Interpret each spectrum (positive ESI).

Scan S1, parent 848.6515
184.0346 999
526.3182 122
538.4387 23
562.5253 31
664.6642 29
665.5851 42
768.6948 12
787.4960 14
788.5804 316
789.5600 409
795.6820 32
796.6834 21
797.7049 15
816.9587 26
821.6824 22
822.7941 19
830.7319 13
Best ion formula, uncertain: C50H91NO7P+. This scan alone may not settle the call. Some main peaks are unassigned, so the spectrum may be mixed. Observed at 22.6 min.

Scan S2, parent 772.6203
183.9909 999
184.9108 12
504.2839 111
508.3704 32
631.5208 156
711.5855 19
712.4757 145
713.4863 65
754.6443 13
Best ion formula, uncertain: C44H87NO7P+. This scan alone may not settle the call. Observed at 22.7 min.

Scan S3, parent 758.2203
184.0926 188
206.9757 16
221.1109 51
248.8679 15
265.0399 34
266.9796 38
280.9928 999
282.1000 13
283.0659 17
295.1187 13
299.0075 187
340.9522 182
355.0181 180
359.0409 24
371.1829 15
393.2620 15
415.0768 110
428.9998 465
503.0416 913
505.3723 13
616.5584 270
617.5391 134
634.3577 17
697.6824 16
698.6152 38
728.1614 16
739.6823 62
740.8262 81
Reads as siloxane background ion. This scan alone may not settle the call. Observed at 22.7 min.

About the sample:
Sample origin: Homo sapiens
Instrument: LTQ Velos ETD
Clinical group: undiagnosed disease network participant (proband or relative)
Method: LC-MS/MS lipidomics positive mode
Material: blood plasma
Dataset: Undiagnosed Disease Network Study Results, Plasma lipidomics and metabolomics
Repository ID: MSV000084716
